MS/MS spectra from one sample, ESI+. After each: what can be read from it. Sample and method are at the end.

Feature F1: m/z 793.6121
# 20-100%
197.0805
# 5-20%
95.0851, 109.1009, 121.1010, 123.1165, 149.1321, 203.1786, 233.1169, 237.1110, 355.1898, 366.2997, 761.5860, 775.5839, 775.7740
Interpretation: Losses from the precursor: CH4O to 761.5860. Fragments with one fitting formula: 149.1321 C11H17+, 123.1165 C9H15+, 121.1010 C9H13+, 109.1009 C8H13+, 95.0851 C7H11+. No confident formula. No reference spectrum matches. It comes off at 1499 s.

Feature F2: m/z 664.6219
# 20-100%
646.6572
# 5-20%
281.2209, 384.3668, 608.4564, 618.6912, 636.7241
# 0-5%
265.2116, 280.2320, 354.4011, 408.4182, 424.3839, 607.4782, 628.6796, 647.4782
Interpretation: Composition C42H82NO4+; not identified further. A better scan would help confirm this. Much of the strong signal is not assigned to this ion. It comes off at 1501 s.

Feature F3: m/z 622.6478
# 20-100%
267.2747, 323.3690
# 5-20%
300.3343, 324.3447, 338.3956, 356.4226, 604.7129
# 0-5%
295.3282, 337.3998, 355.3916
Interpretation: Ion formula probably C41H84NO2+. A better scan would help confirm this. It comes off at 1478 s.

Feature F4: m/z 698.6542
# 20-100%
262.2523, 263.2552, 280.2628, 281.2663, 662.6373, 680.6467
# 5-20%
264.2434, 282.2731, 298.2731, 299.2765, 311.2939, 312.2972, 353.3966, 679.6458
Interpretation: Ion formula probably C43H86NO5+. What was isolated is the M+2 isotope of that ion. It comes off at 1490 s.

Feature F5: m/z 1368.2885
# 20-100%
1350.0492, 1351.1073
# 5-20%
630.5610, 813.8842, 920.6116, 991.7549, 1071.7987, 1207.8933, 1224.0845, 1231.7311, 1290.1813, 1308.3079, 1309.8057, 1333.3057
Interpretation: Composition C84H171N2O10+; not identified further. Another ion of the same compound would help confirm this. Much of the strong signal is not assigned to this ion. It comes off at 1487 s.

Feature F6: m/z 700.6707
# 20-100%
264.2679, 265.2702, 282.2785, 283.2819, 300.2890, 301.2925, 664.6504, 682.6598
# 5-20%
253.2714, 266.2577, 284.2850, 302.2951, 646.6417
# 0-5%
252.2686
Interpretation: Ion formula probably C43H88NO5+. What was isolated is the M+2 isotope of that ion. It comes off at 1512 s.

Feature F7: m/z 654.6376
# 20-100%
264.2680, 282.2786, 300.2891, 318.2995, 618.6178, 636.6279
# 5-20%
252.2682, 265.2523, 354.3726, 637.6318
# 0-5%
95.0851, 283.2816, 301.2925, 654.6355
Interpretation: Likely the lipid Cer 41:0;O3 (C41H83NO4, [M+H]+). Estimated probability 0.78. It comes off at 1480 s.
Annotated peaks: m/z 252.2682 C17H34N+; m/z 264.2680 C18H34N+; m/z 265.2523 C18H33O+; m/z 282.2786 C18H36NO+; m/z 300.2891 C18H38NO2+; m/z 318.2995 C18H40NO3+; m/z 354.3726 C23H48NO+; m/z 618.6178 C41H80NO2+; m/z 636.6279 C41H82NO3+; m/z 654.6355 C41H84NO4+ (precursor)

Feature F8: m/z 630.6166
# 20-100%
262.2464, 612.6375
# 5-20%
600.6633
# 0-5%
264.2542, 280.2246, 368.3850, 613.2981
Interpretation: Ion formula probably C42H80NO2+. A better scan would help confirm this. Much of the strong signal is not assigned to this ion. It comes off at 1514 s.

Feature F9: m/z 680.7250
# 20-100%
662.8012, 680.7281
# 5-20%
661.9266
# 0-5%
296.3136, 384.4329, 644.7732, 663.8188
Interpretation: Likely inorganic or metal-containing ion. Estimated probability 0.80. It comes off at 1501 s.

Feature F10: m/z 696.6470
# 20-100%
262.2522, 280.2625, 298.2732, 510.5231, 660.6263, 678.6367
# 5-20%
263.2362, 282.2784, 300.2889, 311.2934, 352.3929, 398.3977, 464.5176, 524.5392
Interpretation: Likely formula C43H85NO5 ([M+H]+, ion C43H86NO5+). Estimated probability 0.95. It comes off at 1505 s.
Annotated peaks: m/z 262.2522 C18H32N+; m/z 263.2362 C18H31O+; m/z 280.2625 C18H34NO+; m/z 282.2784 C18H36NO+; m/z 298.2732 C18H36NO2+; m/z 300.2889 C18H38NO2+; m/z 311.2934 C20H39O2+; m/z 352.3929 C24H50N+; m/z 398.3977 C25H52NO2+; m/z 464.5176 C32H66N+; m/z 510.5231 C33H68NO2+; m/z 524.5392 C34H70NO2+; m/z 660.6263 C43H82NO3+; m/z 678.6367 C43H84NO4+

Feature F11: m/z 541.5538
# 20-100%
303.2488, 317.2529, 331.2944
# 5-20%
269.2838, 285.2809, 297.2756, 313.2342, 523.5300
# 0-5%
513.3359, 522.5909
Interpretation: Ion formula probably C35H73O3+. A better scan would help confirm this. Much of the strong signal is not assigned to this ion. It comes off at 1518 s.

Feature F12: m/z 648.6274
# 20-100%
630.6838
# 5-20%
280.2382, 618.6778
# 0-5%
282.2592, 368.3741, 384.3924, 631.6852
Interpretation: Ion formula probably C42H82NO3+. A better scan would help confirm this. Much of the strong signal is not assigned to this ion. It comes off at 1516 s.

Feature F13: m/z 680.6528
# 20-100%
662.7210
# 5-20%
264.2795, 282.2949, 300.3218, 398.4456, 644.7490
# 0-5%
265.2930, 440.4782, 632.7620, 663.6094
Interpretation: Composition C43H86NO4+; not identified further. A better scan would help confirm this. Much of the strong signal is not assigned to this ion. It comes off at 1510 s.

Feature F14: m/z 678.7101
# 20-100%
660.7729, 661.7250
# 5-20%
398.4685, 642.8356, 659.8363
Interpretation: Likely inorganic or metal-containing ion. A better scan would help confirm this. Estimated probability 0.78. It comes off at 1507 s.

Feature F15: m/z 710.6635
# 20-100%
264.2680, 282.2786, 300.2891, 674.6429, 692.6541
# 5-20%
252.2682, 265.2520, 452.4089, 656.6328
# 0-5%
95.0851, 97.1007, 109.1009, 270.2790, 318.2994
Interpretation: A weak lead: Cer 44:1;O4, C44H87NO5, [M+H]+. Estimated probability 0.58. It comes off at 1482 s.
Annotated peaks: m/z 95.0851 C7H11+; m/z 109.1009 C8H13+; m/z 252.2682 C17H34N+; m/z 264.2680 C18H34N+; m/z 265.2520 C18H33O+; m/z 282.2786 C18H36NO+; m/z 300.2891 C18H38NO2+; m/z 318.2994 C18H40NO3+; m/z 452.4089 C28H54NO3+; m/z 656.6328 C44H82NO2+; m/z 674.6429 C44H84NO3+; m/z 692.6541 C44H86NO4+

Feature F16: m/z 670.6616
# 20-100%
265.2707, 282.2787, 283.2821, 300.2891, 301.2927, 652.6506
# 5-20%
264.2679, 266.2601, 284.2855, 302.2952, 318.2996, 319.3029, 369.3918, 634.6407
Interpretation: Ion formula probably C42H86NO4+. What was isolated is the M+2 isotope of that ion. It comes off at 1507 s.

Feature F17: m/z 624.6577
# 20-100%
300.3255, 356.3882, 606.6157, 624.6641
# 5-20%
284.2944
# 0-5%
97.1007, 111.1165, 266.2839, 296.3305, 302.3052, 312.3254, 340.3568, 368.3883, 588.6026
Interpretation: Fragments with one fitting formula: 111.1165 C8H15+, 97.1007 C7H13+. No confident formula. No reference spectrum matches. It comes off at 1508 s.

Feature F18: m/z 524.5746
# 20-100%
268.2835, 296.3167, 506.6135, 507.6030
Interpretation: Likely inorganic or metal-containing ion. Estimated probability 0.80. It comes off at 1501 s.

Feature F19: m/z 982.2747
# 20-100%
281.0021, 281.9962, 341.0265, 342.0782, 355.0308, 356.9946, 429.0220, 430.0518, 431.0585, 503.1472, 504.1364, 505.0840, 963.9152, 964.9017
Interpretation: Likely siloxane background ion. A better scan would help confirm this. Estimated probability 0.93. It comes off at 1497 s.

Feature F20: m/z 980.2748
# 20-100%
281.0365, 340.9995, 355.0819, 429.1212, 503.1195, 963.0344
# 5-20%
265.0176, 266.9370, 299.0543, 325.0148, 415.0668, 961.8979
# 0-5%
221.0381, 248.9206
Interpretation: Likely siloxane background ion. A better scan would help confirm this. Estimated probability 0.93. It comes off at 1494 s.

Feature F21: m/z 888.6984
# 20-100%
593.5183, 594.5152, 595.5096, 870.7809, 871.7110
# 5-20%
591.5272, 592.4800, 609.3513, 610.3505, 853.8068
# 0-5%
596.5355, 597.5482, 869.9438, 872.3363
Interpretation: Ion formula probably C57H92NO6+. What was isolated is the M+2 isotope of that ion. It comes off at 1495 s.

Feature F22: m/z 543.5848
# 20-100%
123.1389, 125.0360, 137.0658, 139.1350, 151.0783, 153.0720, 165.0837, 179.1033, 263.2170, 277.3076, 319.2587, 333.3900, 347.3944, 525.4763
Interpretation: Ion formula probably C39H75+. A better scan would help confirm this. Much of the strong signal is not assigned to this ion. It comes off at 1511 s.

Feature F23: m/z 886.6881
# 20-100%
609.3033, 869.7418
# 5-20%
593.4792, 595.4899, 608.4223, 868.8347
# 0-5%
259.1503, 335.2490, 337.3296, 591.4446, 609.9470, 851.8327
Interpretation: Ion formula probably C57H92NO6+. A better scan would help confirm this. Much of the strong signal is not assigned to this ion. It comes off at 1475 s.

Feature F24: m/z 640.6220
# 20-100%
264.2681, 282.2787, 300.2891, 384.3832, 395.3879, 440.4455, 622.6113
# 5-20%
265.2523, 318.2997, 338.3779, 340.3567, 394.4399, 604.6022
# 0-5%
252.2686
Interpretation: Likely formula C40H81NO4 ([M+H]+, ion C40H82NO4+). Estimated probability 0.99. It comes off at 1473 s.
Annotated peaks: m/z 264.2681 C18H34N+; m/z 265.2523 C18H33O+; m/z 282.2787 C18H36NO+; m/z 300.2891 C18H38NO2+; m/z 318.2997 C18H40NO3+; m/z 338.3779 C23H48N+; m/z 340.3567 C22H46NO+; m/z 384.3832 C24H50NO2+; m/z 394.4399 C27H56N+; m/z 395.3879 C26H51O2+; m/z 440.4455 C28H58NO2+; m/z 604.6022 C40H78NO2+; m/z 622.6113 C40H80NO3+

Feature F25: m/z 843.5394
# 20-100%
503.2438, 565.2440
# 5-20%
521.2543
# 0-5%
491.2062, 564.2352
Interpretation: Ion formula probably C53H71N4O5+. Estimated probability 0.54. It comes off at 1514 s.
Annotated peaks: m/z 503.2438 C32H31N4O2+; m/z 521.2543 C32H33N4O3+; m/z 565.2440 C33H33N4O5+

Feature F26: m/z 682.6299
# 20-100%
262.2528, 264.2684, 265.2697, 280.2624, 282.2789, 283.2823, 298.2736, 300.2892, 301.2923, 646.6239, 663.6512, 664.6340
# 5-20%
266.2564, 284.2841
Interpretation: Ion formula probably C42H84NO5+. A better scan would help confirm this. It comes off at 1509 s.

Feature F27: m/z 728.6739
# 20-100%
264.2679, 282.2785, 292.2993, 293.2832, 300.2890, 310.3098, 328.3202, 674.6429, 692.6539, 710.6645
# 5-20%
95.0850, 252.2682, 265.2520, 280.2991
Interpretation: A weak lead: Cer 44:0;O5, C44H89NO6, [M+H]+. Estimated probability 0.56. It comes off at 1495 s.
Annotated peaks: m/z 95.0850 C7H11+; m/z 252.2682 C17H34N+; m/z 264.2679 C18H34N+; m/z 265.2520 C18H33O+; m/z 280.2991 C19H38N+; m/z 282.2785 C18H36NO+; m/z 292.2993 C20H38N+; m/z 293.2832 C20H37O+; m/z 300.2890 C18H38NO2+; m/z 310.3098 C20H40NO+; m/z 328.3202 C20H42NO2+; m/z 674.6429 C44H84NO3+; m/z 692.6539 C44H86NO4+; m/z 710.6645 C44H88NO5+

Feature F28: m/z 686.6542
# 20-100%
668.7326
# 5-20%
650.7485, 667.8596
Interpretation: Composition C42H86NO5+; not identified further. What was isolated is the M+2 isotope of that ion. It comes off at 1493 s.

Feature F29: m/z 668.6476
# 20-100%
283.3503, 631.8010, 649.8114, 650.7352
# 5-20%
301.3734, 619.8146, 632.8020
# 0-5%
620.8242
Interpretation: Likely inorganic or metal-containing ion. Estimated probability 0.65. It comes off at 1486 s.

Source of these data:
Source given for the study: soil microbial community
Mass spectrometer: LTQ Orbitrap Velos Pro
Material: arid grassland soil
Treatment: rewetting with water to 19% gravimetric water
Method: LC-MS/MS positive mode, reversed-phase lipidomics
Time: 180 min after wet-up
Project: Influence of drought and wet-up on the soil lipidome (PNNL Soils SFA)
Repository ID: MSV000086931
